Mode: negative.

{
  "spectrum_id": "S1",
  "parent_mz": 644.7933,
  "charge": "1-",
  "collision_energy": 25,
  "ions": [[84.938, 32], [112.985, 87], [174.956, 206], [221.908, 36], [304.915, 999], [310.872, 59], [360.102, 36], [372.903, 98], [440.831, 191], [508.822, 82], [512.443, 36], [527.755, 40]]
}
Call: Reads as inorganic or metal-containing ion. (p = 0.80) The spectrum may be mixed. RT 22.7 min.

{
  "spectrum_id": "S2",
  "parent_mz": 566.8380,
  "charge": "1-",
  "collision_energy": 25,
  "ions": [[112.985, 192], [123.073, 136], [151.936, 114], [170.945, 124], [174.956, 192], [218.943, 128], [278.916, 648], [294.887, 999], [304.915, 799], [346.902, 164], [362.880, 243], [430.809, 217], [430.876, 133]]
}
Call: Reads as inorganic or metal-containing ion. (p = 0.80). RT 22.8 min.

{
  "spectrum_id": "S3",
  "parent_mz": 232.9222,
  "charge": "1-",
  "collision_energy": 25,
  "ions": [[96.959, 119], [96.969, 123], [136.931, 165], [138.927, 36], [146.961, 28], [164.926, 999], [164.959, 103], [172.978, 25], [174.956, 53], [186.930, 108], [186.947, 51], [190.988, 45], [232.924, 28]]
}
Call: Reads as inorganic or metal-containing ion. (p = 0.80) The spectrum may be mixed. RT 22.8 min.

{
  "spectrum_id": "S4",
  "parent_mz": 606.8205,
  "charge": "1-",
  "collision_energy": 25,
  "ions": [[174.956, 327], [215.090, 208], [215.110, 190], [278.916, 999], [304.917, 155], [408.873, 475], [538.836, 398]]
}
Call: Reads as inorganic or metal-containing ion. (p = 0.80). RT 22.9 min.

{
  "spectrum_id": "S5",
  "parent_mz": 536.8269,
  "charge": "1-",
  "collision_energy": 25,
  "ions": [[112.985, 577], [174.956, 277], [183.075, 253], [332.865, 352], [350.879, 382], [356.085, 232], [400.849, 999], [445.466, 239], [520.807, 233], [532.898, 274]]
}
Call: Reads as inorganic or metal-containing ion. (p = 0.80). RT 23.0 min.

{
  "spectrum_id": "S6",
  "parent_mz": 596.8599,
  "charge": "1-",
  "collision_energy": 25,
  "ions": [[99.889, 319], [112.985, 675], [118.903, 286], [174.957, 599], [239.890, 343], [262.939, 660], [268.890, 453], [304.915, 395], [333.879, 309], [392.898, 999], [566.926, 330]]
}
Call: Reads as inorganic or metal-containing ion. (p = 0.65). RT 23.1 min.

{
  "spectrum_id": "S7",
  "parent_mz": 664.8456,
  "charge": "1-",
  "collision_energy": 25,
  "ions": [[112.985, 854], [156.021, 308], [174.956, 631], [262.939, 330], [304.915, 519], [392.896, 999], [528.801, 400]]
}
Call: Reads as inorganic or metal-containing ion. (p = 0.65). RT 23.1 min.

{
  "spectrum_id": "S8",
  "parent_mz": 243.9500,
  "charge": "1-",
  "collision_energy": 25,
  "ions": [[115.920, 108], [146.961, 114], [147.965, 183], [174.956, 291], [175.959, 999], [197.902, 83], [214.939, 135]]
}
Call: Reads as inorganic or metal-containing ion. (p = 0.80). RT 23.1 min.

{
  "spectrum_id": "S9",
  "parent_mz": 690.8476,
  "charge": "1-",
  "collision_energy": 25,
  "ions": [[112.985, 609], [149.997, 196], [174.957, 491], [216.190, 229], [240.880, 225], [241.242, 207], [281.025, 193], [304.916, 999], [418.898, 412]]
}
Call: Reads as inorganic or metal-containing ion. (p = 0.80). RT 23.2 min.

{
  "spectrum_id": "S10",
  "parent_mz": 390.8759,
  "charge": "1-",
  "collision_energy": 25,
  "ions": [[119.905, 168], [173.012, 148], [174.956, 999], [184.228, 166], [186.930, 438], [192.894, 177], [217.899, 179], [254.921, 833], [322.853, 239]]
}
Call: Reads as inorganic or metal-containing ion. (p = 0.65). RT 23.4 min.

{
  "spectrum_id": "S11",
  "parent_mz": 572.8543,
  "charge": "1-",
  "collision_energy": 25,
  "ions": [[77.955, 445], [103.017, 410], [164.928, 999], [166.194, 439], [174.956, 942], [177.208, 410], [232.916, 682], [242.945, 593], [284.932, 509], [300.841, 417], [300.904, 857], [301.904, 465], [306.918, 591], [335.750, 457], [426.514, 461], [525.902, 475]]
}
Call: Reads as inorganic or metal-containing ion. (p = 0.65). RT 23.4 min.

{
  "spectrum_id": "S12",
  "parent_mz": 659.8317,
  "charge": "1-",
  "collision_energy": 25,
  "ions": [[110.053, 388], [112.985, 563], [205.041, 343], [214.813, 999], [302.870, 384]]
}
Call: Reads as inorganic or metal-containing ion. (p = 0.65). RT 23.4 min.

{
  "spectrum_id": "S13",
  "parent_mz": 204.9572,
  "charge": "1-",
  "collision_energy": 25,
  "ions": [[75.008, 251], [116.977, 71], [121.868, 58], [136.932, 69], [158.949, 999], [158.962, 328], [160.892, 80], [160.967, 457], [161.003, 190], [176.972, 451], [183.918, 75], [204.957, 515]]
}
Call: Reads as inorganic or metal-containing ion. (p = 0.80). RT 23.6 min.

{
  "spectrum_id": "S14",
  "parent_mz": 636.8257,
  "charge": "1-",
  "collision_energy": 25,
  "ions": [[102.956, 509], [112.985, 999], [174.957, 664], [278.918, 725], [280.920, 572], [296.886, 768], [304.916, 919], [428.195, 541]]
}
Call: Reads as inorganic or metal-containing ion. (p = 0.65). RT 23.6 min.

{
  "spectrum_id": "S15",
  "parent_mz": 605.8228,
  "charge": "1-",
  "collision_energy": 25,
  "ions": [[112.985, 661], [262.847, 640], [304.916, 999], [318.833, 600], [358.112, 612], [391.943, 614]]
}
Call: Reads as inorganic or metal-containing ion. (p = 0.65). RT 23.6 min.

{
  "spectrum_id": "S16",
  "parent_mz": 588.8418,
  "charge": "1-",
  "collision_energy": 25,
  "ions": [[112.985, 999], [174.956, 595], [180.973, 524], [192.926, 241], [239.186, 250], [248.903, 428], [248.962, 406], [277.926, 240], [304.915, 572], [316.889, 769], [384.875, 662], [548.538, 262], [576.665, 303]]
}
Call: Reads as inorganic or metal-containing ion. (p = 0.80). RT 23.6 min.

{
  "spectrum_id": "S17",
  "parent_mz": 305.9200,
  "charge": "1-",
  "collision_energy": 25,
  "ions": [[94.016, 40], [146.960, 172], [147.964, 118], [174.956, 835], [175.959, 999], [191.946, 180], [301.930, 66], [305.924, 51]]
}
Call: Reads as inorganic or metal-containing ion. (p = 0.80). RT 23.9 min.

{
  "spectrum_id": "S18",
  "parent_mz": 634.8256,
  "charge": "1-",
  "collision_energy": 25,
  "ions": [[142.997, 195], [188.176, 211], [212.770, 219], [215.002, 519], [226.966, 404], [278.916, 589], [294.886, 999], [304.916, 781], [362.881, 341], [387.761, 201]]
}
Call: Reads as inorganic or metal-containing ion. (p = 0.65). RT 24.0 min.

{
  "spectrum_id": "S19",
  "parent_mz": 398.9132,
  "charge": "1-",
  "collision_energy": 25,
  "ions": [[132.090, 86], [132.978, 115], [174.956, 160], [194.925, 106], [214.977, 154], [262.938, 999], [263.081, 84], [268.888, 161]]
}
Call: Reads as inorganic or metal-containing ion. (p = 0.80). RT 24.0 min.

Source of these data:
Organism: Homo sapiens
MS platform: ABI Sciex 6600 TripleTOF
Genotype: circLARP2 knockout
Strain: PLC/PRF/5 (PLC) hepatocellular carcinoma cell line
Material: Cultured cells
Run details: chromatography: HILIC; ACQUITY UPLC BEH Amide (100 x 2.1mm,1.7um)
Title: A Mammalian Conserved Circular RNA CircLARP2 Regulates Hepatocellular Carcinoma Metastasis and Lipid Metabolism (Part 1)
